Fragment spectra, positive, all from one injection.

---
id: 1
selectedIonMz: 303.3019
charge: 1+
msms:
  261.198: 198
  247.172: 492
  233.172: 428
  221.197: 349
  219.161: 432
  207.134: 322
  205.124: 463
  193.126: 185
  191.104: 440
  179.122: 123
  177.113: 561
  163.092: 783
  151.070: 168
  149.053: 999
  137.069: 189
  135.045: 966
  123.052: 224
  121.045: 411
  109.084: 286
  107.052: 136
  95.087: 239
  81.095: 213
Ion formula C22H39+; adduct and structure open. This scan alone may not settle the call. Some main peaks are unassigned, so the spectrum may be mixed. RT 29.1 min.

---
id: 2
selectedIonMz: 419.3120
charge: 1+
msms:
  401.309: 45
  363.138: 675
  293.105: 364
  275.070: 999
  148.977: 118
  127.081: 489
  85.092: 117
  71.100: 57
Ion formula C26H43O4+; adduct and structure open. This scan alone may not settle the call. Some main peaks are unassigned, so the spectrum may be mixed. RT 29.3 min.

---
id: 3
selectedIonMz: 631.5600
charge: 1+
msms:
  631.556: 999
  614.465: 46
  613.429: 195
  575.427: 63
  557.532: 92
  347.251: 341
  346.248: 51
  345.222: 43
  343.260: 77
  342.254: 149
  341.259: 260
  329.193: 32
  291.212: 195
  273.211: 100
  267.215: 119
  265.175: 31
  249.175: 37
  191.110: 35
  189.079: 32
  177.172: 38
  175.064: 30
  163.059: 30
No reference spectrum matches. No confident formula. By mass alone: 163.059 C6H11O5+. RT 29.3 min.

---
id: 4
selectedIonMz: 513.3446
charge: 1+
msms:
  513.351: 121  # C32H50O3P+ precursor
  484.290: 57
  462.250: 60
  457.283: 999  # C28H42O3P+ loss of C4H8
  423.780: 63
  401.222: 288  # C24H34O3P+
  332.326: 56
  303.119: 55
  290.966: 63
  282.179: 60
  277.259: 52
Ion formula probably C32H50O3P+. RT 29.3 min.
Chance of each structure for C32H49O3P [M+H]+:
- CC(C)COp1oc2c(CC(C)C)cc(CC(C)C)cc2c2cc(CC(C)C)cc(CC(C)C)c2o1, p=0.17
- something else, p=0.83

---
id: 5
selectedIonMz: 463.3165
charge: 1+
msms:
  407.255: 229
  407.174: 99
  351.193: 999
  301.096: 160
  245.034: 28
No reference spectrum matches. Formula candidates: C31H43O3+ (64% of fragment height). Neutral losses: C4H8 to 407.255. RT 29.5 min.

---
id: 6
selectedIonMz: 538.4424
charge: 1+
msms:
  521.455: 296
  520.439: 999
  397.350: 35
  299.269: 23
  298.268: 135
Ion formula probably C32H60NO5+. This scan alone may not settle the call. RT 29.9 min.

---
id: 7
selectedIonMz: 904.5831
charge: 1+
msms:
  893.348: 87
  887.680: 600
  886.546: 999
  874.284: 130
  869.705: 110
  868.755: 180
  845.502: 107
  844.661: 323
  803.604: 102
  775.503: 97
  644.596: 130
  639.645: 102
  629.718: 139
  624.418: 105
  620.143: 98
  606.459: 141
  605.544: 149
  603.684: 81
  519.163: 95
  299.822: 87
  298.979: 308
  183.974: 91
Ion formula probably C47H87NO13P+. Some main peaks are unassigned, so the spectrum may be mixed. RT 29.9 min.

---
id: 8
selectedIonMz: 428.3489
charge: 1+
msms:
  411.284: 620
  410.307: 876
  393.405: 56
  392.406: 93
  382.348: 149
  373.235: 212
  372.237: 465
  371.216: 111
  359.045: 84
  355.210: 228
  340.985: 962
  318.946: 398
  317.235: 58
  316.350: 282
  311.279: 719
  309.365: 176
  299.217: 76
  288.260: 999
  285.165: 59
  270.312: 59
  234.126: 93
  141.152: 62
Ion formula probably C28H46NO2+. This scan alone may not settle the call. Some main peaks are unassigned, so the spectrum may be mixed. RT 30.0 min.

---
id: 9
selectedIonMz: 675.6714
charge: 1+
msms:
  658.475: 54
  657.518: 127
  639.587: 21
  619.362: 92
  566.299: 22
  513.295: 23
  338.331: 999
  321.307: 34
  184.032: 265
Ion formula probably C44H87N2O2+. This scan alone may not settle the call. RT 30.1 min.

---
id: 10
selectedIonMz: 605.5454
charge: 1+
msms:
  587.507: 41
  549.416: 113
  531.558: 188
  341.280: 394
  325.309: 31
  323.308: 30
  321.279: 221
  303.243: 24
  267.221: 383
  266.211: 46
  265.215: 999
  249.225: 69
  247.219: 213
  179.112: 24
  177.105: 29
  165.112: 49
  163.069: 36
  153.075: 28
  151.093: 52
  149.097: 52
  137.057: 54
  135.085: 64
Ion formula C39H73O4+; adduct and structure open. This scan alone may not settle the call. RT 30.1 min.

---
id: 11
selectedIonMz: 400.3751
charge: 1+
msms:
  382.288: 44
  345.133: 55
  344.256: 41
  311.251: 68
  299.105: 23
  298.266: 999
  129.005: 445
Ion formula probably C24H50NO3+. This scan alone may not settle the call. Some main peaks are unassigned, so the spectrum may be mixed. RT 30.2 min.

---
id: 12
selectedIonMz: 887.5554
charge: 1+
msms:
  869.586: 60
  645.593: 36
  628.482: 21
  627.540: 999  # C38H76O4P+
  605.573: 235
  603.292: 26
  343.284: 34
  341.268: 37
  282.966: 535
  269.192: 28
Likely formula C47H83O13P ([M+H]+, ion C47H84O13P+). This scan alone may not settle the call. RT 30.2 min.

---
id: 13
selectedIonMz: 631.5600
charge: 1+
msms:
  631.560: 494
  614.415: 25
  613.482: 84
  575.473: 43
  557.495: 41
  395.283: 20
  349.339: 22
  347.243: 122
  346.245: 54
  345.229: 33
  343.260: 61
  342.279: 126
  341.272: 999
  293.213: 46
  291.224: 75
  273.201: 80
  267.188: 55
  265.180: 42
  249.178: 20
Ion formula C41H75O4+; adduct and structure open. This scan alone may not settle the call. RT 30.4 min.

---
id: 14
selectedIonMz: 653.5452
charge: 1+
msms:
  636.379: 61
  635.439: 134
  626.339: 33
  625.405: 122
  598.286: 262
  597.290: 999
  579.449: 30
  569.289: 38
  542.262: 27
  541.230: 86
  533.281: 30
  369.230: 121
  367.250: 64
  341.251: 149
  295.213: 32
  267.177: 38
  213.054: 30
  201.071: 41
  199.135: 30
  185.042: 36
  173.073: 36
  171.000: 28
Ion formula C43H73O4+; adduct and structure open. This scan alone may not settle the call. Some main peaks are unassigned, so the spectrum may be mixed. RT 30.6 min.

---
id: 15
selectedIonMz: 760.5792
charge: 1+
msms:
  743.520: 24
  742.566: 85  # C42H81NO7P+ loss of H2O
  619.528: 28
  606.562: 184
  575.517: 47
  506.427: 143  # C28H61NO4P+
  184.006: 999
Probably PC 34:1, C42H82NO8P, as [M+H]+. This scan alone may not settle the call. RT 30.6 min.

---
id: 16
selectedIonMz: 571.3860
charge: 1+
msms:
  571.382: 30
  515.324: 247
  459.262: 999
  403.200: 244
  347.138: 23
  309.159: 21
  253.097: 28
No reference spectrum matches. Formula candidates: C35H56O4P+ (95% of fragment height). Neutral losses: C4H8 to 515.324. RT 30.9 min.

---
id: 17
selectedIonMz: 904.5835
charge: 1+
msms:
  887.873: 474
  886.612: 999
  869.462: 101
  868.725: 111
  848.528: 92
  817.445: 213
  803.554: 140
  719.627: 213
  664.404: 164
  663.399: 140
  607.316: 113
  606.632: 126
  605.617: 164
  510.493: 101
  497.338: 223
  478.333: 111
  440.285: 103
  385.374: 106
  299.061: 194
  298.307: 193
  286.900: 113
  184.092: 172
Ion formula probably C47H87NO13P+. RT 31.0 min.

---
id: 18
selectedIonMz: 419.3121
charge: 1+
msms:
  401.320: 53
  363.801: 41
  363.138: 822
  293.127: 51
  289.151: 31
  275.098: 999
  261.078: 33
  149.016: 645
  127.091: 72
Ion formula probably C26H43O4+. This scan alone may not settle the call. Some main peaks are unassigned, so the spectrum may be mixed. RT 31.0 min.

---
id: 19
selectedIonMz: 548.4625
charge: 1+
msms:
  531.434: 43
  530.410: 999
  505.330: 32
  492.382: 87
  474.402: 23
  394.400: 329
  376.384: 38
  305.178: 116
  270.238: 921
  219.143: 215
Ion formula probably C34H62NO4+. This scan alone may not settle the call. Some main peaks are unassigned, so the spectrum may be mixed. RT 31.1 min.

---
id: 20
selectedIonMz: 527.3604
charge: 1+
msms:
  471.298: 999  # C29H44O3P+ loss of C4H8
  415.236: 625  # C25H36O3P+
  359.174: 130  # C21H28O3P+
  163.110: 44
Likely formula C33H51O3P ([M+H]+, ion C33H52O3P+). Class: Benzene and substituted derivatives. RT 31.1 min.
Chance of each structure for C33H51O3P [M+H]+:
- CC(C)(C)OP1Oc2c(cc(C(C)(C)C)cc2C(C)(C)C)Cc2cc(C(C)(C)C)cc(C(C)(C)C)c2O1, p=0.12
- CCCCOP1Oc2c(cc(C(C)(C)C)cc2C(C)(C)C)Cc2cc(C(C)(C)C)cc(C(C)(C)C)c2O1 (in silico), p=0.10
- CC(C)COP1Oc2c(cc(C(C)(C)C)cc2C(C)(C)C)Cc2cc(C(C)(C)C)cc(C(C)(C)C)c2O1, p=0.07
- CCC(C)OP1Oc2c(cc(C(C)(C)C)cc2C(C)(C)C)Cc2cc(C(C)(C)C)cc(C(C)(C)C)c2O1, p=0.04
- something else, p=0.67

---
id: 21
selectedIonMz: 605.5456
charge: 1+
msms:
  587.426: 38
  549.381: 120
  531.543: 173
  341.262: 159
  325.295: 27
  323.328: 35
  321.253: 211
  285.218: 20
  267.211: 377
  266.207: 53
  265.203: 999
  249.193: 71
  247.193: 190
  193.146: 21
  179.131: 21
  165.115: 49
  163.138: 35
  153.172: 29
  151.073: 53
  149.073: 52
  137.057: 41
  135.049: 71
Ion formula probably C39H73O4+. This scan alone may not settle the call. RT 31.2 min.

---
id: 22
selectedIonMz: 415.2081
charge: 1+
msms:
  397.268: 64
  359.160: 40
  298.265: 25
  295.087: 273
  279.062: 35
  277.085: 67
  270.246: 44
  247.058: 31
  171.071: 32
  132.998: 50
  126.978: 73
  119.048: 999  # C8H7O+
  91.069: 27
Ion formula probably C24H31O6+. This scan alone may not settle the call. RT 31.2 min.
Chance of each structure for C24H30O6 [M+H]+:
- Dimethyldibenzylidene sorbitol, Cc1ccc(C2OC3COC(c4ccc(C)c(C)c4)OC3C(C(O)CO)O2)cc1C, p=0.11
- CCc1ccc(C2OC3COC(c4ccc(CC)cc4)OC3C(C(O)CO)O2)cc1, p=0.06
- something else, p=0.83

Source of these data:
Source: Homo sapiens
Acquired on: LTQ Orbitrap Velos
Preparation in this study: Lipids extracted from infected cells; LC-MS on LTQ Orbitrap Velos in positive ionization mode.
Treatment: mock infection
Material: cells
Dose: MOI 5
Method: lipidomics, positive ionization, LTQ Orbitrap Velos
Strain: 2B4
Time: 12 h post-infection
Data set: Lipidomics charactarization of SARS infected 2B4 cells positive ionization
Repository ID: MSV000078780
